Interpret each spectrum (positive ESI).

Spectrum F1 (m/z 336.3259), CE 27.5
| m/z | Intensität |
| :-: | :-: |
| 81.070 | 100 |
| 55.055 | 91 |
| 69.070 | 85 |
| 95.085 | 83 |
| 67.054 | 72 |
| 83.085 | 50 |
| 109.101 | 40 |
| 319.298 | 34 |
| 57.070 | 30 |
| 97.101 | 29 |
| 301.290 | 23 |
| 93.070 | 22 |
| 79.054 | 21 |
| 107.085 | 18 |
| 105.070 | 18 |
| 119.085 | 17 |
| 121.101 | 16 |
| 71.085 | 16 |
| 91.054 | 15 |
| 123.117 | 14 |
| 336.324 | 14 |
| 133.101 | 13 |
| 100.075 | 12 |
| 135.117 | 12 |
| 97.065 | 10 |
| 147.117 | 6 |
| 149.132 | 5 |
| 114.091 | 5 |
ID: Precursor loses NH3 to 319.298. Main product ions: 81.070 C6H9+, 69.070 C5H9+, 55.055 C4H7+. Tentatively the lipid FA 22:2 amide (C22H41NO, [M+H]+). Confidence 0.61.

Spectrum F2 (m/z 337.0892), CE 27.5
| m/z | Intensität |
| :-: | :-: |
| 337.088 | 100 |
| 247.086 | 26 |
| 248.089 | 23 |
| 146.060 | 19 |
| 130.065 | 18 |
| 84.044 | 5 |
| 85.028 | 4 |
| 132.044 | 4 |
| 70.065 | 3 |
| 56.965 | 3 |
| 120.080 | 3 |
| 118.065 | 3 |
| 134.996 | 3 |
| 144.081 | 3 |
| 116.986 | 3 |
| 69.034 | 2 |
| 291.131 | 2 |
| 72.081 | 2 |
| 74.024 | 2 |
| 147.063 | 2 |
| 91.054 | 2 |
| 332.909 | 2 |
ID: Low-mass fragments fit 130.065 C9H8N+, 85.028 C4H5O2+, 84.044 C4H6NO+. Possible markers: 130.065 (indole methylene), 84.044 (glutamate or glutamine fragment).

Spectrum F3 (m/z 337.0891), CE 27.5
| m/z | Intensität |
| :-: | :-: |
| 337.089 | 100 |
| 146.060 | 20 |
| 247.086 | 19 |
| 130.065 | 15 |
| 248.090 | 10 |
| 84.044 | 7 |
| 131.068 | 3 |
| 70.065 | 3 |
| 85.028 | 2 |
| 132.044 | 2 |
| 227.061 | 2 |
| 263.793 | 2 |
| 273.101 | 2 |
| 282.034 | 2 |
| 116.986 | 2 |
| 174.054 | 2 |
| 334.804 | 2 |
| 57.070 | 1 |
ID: Low-mass fragments fit 130.065 C9H8N+, 84.044 C4H6NO+, 70.065 C4H8N+. Possible markers: 130.065 (indole methylene), 84.044 (glutamate or glutamine fragment).

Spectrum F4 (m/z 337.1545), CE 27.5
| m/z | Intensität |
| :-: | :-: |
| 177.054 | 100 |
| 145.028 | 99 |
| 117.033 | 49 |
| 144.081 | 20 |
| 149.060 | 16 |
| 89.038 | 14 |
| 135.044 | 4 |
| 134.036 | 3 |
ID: Peaks explained: 177.054 C10H9O3+, 149.060 C9H9O2+, 145.028 C9H5O2+, 144.081 C10H10N+, 117.033 C8H5O+, 89.038 C7H5+. [M+H]+ of C20H20N2O3, probably COc1cc(C=CC(=O)NCCc2c[nH]c3ccccc23)ccc1O. Confidence 0.75.
Structure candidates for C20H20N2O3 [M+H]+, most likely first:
- COc1cc(C=CC(=O)NCCc2c[nH]c3ccccc23)ccc1O (75%)
- other (25%)

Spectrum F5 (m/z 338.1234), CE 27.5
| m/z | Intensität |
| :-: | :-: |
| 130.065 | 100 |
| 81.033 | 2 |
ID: [M+H]+ of C16H19NO7; a weak lead is 1-DL-(Indole-3-acetyl)-myo-inositol, O=C(Cc1c[nH]c2ccccc12)OC1C(O)C(O)C(O)C(O)C1O or something close to it. Class: Indoles and derivatives. Confidence 0.51.
Structure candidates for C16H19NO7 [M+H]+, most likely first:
- 1-DL-(Indole-3-acetyl)-myo-inositol, O=C(Cc1c[nH]c2ccccc12)OC1C(O)C(O)C(O)C(O)C1O (26%)
- Iaa-glucose, O=C(Cc1c[nH]c2ccccc12)OC1OC(CO)C(O)C(O)C1O (15%)
- other (59%)

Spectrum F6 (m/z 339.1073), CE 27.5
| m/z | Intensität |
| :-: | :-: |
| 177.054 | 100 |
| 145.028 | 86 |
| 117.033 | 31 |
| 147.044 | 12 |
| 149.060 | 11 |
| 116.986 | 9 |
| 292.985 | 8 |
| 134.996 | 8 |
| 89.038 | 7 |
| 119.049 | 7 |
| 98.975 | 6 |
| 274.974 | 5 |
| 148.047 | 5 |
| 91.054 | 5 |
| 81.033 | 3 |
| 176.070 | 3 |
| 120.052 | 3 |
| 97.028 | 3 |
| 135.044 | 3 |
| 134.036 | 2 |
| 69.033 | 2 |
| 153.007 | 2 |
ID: Precursor loses C6H10O5 to 177.054. [M+H-H2O]+ of C16H20O9; a weak lead is HY-N2723, COc1cc(C=CC(=O)OCC2OC(O)C(O)C(O)C2O)ccc1O or something close to it. Confidence 0.50.
Structure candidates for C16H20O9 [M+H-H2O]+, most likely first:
- HY-N2723, COc1cc(C=CC(=O)OCC2OC(O)C(O)C(O)C2O)ccc1O (19%)
- Feruloyl Hexoside, COc1cc(C=CC(=O)OC2OC(CO)C(O)C(O)C2O)ccc1O (14%)
- other (67%)

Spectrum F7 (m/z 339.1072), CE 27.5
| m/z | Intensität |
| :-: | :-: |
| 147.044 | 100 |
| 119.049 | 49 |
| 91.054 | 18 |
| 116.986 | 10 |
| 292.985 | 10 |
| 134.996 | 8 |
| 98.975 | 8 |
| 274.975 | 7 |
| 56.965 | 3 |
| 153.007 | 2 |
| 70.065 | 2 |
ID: Fragment formulas: 147.044 C9H7O2+, 119.049 C8H7O+, 91.054 C7H7+. [M+H]+ of C16H18O8; a weak lead is 4-P-Coumaroylquinic acid, O=C(C=Cc1ccc(O)cc1)OC1C(O)CC(O)(C(=O)O)CC1O or something close to it. Confidence 0.55.
Structure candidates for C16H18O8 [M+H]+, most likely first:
- O=C(C=Cc1ccc(O)cc1)OC1CC(O)(C(=O)O)CC(O)C1O (30%)
- 4-P-Coumaroylquinic acid, O=C(C=Cc1ccc(O)cc1)OC1C(O)CC(O)(C(=O)O)CC1O (12%)
- other (58%)

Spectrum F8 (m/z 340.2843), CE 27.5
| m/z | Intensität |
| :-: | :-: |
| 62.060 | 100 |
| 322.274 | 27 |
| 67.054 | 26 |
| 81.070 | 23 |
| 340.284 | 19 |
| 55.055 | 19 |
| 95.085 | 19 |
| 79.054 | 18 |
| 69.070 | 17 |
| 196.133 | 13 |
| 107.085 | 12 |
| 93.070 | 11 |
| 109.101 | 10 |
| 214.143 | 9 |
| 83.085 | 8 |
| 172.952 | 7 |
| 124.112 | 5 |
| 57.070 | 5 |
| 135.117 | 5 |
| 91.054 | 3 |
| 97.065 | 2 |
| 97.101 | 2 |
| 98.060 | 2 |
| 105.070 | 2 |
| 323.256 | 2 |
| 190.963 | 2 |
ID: Precursor loses H2O to 322.274. Tentatively the lipid NAE 18:1;O2 (C20H39NO4, [M+H-H2O]+). Confidence 0.58.

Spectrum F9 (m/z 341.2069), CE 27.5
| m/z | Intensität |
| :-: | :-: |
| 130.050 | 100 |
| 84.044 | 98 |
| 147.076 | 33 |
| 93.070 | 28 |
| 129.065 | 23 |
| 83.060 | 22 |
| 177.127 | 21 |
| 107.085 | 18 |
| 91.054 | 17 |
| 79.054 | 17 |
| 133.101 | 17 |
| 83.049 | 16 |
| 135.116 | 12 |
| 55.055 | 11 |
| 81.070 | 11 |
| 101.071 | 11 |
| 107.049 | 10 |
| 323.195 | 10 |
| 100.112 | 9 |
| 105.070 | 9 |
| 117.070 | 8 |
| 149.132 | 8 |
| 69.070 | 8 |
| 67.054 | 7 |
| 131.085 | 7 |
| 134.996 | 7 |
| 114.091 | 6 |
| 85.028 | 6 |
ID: Precursor loses H2O to 323.195. Likely formula C17H28N2O5 ([M+H]+, ion C17H29N2O5+). Confidence 0.77.

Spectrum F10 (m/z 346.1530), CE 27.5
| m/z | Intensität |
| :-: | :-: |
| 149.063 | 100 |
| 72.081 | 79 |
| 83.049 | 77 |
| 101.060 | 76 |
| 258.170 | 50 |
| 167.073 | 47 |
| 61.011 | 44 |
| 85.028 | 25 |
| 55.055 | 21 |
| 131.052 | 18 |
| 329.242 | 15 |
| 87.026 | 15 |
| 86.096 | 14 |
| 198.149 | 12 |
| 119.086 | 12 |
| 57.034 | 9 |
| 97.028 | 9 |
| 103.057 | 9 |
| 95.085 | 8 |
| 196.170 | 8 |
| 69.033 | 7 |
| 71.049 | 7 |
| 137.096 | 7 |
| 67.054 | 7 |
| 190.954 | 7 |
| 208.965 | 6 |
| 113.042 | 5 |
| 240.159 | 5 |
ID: Low-mass fragments fit 101.060 C5H9O2+, 83.049 C5H7O+, 72.081 C4H10N+.

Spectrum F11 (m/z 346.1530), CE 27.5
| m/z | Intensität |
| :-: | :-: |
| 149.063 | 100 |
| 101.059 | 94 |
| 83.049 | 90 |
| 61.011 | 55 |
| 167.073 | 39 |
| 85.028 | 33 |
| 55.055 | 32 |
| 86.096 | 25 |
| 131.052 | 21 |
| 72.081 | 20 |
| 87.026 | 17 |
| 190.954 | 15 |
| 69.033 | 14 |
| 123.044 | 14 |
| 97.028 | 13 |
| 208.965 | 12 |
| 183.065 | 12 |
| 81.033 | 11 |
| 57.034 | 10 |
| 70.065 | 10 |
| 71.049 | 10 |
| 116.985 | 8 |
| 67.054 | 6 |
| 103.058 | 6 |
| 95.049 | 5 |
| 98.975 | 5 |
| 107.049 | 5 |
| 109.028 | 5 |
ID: Low-mass fragments fit 101.059 C5H9O2+, 85.028 C4H5O2+, 83.049 C5H7O+. Tentative formulas, best first: C12H28NO8S+ 0.09.

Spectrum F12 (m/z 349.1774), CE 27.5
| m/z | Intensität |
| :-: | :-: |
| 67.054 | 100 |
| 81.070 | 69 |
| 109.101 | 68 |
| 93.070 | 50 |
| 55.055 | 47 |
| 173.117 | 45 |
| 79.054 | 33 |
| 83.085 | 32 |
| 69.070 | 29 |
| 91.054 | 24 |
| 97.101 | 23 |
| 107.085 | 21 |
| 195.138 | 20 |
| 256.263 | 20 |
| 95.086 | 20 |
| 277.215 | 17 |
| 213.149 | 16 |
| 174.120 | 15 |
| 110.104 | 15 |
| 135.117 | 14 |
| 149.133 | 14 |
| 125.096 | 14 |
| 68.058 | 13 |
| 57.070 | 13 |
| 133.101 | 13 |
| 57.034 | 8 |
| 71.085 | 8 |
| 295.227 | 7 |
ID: Fragment formulas: 173.117 C9H17O3+, 109.101 C8H13+, 93.070 C7H9+, 81.070 C6H9+, 67.054 C5H7+, 55.055 C4H7+. Tentative composition C18H30KO4+. Confidence 0.69.

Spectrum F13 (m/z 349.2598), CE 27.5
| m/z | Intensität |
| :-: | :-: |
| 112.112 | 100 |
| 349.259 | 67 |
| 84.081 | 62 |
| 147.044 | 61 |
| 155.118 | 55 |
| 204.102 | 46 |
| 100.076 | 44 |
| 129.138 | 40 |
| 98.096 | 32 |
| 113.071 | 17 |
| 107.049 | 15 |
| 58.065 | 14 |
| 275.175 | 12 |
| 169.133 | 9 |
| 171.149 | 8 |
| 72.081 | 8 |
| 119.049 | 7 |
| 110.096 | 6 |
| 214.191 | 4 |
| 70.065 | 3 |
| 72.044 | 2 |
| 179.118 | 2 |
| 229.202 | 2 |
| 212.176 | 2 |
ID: Likely formula C19H32N4O2 ([M+H]+, ion C19H33N4O2+). Confidence 0.77.
Structure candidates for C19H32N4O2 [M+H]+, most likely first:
- 8-(4-hydroxyphenyl)-1,5,9,13-tetrazacycloheptadecan-6-one, OC1=NCCCNCCCCNCCCNC(c2ccc(O)cc2)C1 (in silico) (13%)
- 8-(3-hydroxyphenyl)-1,5,9,13-tetrazacycloheptadecan-6-one, O=C1CC(c2cccc(O)c2)NCCCNCCCCNCCCN1 (4%)
- other (83%)

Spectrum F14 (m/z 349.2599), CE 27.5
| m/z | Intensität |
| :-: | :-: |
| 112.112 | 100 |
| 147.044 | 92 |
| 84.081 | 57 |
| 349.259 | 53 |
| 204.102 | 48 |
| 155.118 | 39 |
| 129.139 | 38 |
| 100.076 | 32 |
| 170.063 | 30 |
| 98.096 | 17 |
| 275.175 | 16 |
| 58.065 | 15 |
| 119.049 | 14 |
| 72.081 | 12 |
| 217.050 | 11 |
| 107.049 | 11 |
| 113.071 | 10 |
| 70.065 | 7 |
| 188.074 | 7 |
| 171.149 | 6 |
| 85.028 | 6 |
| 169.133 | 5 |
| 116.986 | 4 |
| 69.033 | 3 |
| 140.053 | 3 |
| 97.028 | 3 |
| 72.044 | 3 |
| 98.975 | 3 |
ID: Peaks explained: 204.102 C12H14NO2+, 155.118 C8H15N2O+, 147.044 C9H7O2+, 129.139 C7H17N2+, 112.112 C7H14N+, 84.081 C5H10N+. Likely formula C19H32N4O2 ([M+H]+, ion C19H33N4O2+). Confidence 0.76.
Structure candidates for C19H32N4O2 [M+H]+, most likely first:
- 8-(4-hydroxyphenyl)-1,5,9,13-tetrazacycloheptadecan-6-one, OC1=NCCCNCCCCNCCCNC(c2ccc(O)cc2)C1 (in silico) (13%)
- 8-(3-hydroxyphenyl)-1,5,9,13-tetrazacycloheptadecan-6-one, O=C1CC(c2cccc(O)c2)NCCCNCCCCNCCCN1 (4%)
- other (83%)

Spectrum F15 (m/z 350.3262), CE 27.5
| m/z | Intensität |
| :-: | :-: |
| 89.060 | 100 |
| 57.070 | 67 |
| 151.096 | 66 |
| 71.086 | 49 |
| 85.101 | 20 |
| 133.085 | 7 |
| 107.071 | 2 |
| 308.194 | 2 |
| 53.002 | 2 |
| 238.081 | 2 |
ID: Main product ions: 151.096 C6H15O4+, 85.101 C6H13+, 71.086 C5H11+, 57.070 C4H9+. [M+NH4]+ of C19H40O4; a weak lead is 2-[2-(2-tridecoxyethoxy)ethoxy]ethanol, CCCCCCCCCCCCCOCCOCCOCCO or something close to it. Class: Organooxygen compounds. Confidence 0.58.
Structure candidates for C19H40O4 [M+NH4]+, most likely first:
- 2-[2-(2-tridecoxyethoxy)ethoxy]ethanol, CCCCCCCCCCCCCOCCOCCOCCO (58%)
- 2-[2-[2-(11-methyldodecoxy)ethoxy]ethoxy]ethanol, CC(C)CCCCCCCCCCOCCOCCOCCO (7%)
- other (35%)

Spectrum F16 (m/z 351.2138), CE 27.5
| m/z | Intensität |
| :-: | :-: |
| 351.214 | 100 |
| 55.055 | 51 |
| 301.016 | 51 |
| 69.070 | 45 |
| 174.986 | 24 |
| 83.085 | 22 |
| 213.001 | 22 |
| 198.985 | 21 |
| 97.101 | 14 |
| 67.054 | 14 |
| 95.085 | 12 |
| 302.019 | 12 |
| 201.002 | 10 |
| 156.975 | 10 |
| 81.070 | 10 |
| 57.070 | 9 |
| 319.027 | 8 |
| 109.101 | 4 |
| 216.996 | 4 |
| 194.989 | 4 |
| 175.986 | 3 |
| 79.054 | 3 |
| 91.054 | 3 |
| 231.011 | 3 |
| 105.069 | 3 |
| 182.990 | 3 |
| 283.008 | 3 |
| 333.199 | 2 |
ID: Tentative composition C18H32NaO5+. This spectrum alone may not be enough to confirm it. Confidence 0.54.

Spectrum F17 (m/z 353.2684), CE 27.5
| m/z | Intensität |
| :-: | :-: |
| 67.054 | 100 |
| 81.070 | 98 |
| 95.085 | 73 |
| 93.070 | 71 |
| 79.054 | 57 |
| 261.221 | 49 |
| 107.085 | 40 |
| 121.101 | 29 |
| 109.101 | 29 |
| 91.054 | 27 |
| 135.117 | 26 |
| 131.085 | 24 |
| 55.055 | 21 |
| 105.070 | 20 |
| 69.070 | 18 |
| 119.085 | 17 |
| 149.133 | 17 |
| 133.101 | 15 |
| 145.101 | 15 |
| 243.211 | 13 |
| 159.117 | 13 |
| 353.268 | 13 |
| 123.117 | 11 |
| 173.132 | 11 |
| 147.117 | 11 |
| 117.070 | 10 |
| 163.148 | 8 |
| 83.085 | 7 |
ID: Fragment formulas: 81.070 C6H9+, 67.054 C5H7+. Tentatively the lipid MG 18:3 (C21H36O4, [M+H]+). Confidence 0.57.

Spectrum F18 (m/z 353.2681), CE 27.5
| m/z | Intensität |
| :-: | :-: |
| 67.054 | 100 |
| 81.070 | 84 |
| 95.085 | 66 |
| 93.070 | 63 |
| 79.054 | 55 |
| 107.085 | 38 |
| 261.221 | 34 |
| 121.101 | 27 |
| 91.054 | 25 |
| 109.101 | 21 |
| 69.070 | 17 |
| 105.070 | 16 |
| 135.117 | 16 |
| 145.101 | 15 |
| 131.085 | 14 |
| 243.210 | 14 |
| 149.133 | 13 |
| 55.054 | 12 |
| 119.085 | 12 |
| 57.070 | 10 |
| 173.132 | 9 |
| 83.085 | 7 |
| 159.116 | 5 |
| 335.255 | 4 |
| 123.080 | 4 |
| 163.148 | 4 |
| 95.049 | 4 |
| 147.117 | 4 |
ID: Peaks explained: 95.085 C7H11+, 93.070 C7H9+, 81.070 C6H9+, 67.054 C5H7+. Tentatively the lipid MG 18:3 (C21H36O4, [M+H]+). Confidence 0.57.

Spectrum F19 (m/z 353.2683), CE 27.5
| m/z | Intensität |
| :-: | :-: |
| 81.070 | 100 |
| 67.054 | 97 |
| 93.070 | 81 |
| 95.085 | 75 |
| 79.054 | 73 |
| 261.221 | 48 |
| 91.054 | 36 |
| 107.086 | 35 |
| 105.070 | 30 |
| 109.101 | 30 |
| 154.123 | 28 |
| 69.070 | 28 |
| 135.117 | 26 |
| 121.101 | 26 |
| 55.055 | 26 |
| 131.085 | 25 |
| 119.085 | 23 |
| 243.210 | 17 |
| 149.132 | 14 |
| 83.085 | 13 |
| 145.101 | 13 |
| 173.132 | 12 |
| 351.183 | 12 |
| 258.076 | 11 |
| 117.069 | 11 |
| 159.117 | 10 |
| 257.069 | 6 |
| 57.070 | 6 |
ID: Main product ions: 81.070 C6H9+, 67.054 C5H7+. Tentatively the lipid MG 18:3 (C21H36O4, [M+H]+). Confidence 0.56.

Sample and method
Study organism: Zea mays
MS platform: Q Exactive
Study: Reference metabolome of Zea mays, several tissues, redundant spectra removed
